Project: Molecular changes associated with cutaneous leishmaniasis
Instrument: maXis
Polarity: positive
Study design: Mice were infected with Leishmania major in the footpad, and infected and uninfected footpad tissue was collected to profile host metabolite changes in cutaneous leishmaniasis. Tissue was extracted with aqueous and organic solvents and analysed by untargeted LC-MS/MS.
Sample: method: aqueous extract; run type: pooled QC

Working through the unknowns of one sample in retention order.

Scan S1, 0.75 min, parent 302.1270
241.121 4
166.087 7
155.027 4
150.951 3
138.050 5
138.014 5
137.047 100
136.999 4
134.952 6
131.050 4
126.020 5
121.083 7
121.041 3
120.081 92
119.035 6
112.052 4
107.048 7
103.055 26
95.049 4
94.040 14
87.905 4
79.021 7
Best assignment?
By mass alone: 120.081 C8H10N+, 103.055 C8H7+, 94.040 C4H4N3+. Commonly read as 120.081 (phenylalanine immonium), though other structures fit.

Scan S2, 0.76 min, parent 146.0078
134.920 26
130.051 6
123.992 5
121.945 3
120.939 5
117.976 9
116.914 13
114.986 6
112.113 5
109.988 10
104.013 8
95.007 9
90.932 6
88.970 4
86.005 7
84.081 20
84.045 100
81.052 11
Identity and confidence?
No confident match or formula.

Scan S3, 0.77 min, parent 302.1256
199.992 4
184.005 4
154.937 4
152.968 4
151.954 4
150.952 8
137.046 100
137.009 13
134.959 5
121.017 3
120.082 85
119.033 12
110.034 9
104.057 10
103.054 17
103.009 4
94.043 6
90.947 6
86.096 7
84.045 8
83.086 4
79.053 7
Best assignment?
By mass alone: 137.046 C5H5N4O+, 103.054 C8H7+, 84.045 C4H6NO+.

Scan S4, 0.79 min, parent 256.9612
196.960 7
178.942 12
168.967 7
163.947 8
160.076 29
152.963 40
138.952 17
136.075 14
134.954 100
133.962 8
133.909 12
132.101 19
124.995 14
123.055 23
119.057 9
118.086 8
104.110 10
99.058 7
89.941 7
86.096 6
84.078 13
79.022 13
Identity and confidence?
Likely inorganic or metal-containing ion. This scan alone may not settle the call. (p = 0.78)

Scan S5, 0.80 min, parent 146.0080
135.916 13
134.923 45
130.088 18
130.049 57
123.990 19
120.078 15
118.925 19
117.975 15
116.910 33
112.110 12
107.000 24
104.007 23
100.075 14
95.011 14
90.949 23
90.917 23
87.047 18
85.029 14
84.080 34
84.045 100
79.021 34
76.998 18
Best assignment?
Not annotated.

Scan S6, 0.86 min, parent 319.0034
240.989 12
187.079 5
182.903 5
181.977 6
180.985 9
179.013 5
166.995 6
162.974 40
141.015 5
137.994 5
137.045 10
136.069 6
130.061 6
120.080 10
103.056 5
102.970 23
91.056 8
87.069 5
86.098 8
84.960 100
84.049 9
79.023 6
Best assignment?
Likely inorganic or metal-containing ion. This scan alone may not settle the call. (p = 0.54)

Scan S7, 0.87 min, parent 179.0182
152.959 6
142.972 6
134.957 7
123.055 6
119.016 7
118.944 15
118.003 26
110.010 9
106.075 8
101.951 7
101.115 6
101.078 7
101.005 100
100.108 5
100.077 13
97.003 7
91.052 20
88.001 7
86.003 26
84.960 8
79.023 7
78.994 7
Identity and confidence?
Best ion formula, uncertain: C4H12NaO2S2+. This spectrum alone may not be enough to confirm it.

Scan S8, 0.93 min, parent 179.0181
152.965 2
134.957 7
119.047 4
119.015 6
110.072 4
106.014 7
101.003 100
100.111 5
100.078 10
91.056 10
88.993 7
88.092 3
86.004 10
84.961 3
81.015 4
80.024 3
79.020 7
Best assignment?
Best ion formula, uncertain: C4H12NaO2S2+. This spectrum alone may not be enough to confirm it. (p = 0.68).
Peak assignments: 101.003: C2H6NaOS+ (C2H6OS lost)

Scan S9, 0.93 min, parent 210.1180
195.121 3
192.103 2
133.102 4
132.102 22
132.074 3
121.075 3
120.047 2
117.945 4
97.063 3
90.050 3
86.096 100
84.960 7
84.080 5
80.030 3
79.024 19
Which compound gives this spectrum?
By mass alone: 132.102 C6H14NO2+.

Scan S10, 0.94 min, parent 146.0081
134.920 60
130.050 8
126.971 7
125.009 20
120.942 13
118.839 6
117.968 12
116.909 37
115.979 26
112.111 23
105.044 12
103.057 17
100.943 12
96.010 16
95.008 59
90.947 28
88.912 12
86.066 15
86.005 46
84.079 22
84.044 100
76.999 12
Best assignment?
Unknown.

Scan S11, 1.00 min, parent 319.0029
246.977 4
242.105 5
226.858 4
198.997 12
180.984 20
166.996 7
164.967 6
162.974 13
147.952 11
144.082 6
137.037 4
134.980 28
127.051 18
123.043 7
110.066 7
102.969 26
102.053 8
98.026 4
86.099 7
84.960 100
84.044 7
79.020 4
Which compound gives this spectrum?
Likely inorganic or metal-containing ion. This scan alone may not settle the call. (p = 0.68)

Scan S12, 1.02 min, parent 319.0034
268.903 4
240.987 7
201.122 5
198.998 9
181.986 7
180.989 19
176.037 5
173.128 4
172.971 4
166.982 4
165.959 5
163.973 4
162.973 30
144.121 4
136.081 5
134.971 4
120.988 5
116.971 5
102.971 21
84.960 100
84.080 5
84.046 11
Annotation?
Likely inorganic or metal-containing ion. This scan alone may not settle the call. (p = 0.78)

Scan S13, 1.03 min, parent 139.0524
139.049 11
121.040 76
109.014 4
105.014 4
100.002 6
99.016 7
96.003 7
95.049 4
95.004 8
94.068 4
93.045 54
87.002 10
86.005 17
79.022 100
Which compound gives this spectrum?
Mass differences fit H2O to 121.040, CH2O2 to 93.045. By mass alone: 93.045 C5H5N2+.

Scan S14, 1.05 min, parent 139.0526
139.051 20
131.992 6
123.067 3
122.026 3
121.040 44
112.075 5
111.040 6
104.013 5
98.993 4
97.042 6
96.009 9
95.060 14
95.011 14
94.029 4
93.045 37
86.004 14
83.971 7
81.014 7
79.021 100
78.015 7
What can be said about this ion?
Mass differences fit CH2O2 to 93.045. By mass alone: 93.045 C5H5N2+.

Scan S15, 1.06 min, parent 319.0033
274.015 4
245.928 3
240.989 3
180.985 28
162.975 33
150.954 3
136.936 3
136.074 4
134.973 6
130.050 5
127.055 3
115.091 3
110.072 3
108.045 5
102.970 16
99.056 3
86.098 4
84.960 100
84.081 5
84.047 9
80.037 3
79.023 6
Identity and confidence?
Likely inorganic or metal-containing ion. This scan alone may not settle the call. (p = 0.76)

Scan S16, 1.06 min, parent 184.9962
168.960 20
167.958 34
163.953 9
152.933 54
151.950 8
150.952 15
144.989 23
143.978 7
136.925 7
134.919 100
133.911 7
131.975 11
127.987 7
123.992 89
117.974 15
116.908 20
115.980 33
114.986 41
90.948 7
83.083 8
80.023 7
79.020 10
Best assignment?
Likely inorganic or metal-containing ion. (p = 0.80)

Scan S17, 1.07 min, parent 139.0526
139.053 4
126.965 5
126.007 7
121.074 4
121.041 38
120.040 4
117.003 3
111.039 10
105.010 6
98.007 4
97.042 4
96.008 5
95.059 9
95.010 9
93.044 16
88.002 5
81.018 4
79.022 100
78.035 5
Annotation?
Mass differences fit H2O to 121.041.

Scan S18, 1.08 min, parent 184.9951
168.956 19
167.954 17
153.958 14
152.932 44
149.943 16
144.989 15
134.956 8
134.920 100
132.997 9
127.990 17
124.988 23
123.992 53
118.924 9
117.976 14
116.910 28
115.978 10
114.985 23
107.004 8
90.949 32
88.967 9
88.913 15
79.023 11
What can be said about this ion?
Likely inorganic or metal-containing ion. (p = 0.65)

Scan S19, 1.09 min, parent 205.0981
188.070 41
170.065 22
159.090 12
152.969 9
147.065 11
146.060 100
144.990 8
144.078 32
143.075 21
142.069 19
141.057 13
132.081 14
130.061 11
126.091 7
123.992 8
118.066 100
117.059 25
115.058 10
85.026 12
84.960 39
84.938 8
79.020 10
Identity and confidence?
Ion C11H13N2O2+, likely [M+H]+ of C11H12N2O2; structure open. (p = 0.85).
Peak assignments: 188.070: C11H10NO2+ (NH3 lost); 146.060: C9H8NO+ (C2H5NO lost); 141.057: C10H7N+•; 132.081: C9H10N+ (C2H3NO2 lost); 118.066: C8H8N+ (C3H5NO2 lost)
Candidates for C11H12N2O2 [M+H]+, with the chance of each: 0.35 Tryptophan, NC(Cc1c[nH]c2ccccc12)C(=O)O; 0.65 something else

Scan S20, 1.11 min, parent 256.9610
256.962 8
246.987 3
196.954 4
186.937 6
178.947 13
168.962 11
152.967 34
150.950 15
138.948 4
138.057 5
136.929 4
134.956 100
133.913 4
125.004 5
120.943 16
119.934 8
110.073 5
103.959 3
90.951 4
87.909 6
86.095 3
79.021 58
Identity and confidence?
Likely inorganic or metal-containing ion. (p = 0.80)

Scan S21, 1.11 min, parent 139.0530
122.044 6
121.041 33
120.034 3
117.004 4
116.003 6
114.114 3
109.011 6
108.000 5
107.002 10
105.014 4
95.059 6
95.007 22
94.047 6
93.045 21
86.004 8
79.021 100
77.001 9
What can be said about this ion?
Mass differences fit H2O to 121.041.

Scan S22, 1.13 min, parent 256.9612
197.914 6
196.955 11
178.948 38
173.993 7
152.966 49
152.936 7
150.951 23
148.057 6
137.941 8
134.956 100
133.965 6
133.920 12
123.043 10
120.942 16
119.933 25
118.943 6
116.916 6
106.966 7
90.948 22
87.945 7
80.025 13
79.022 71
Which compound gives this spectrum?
Likely inorganic or metal-containing ion. (p = 0.80)
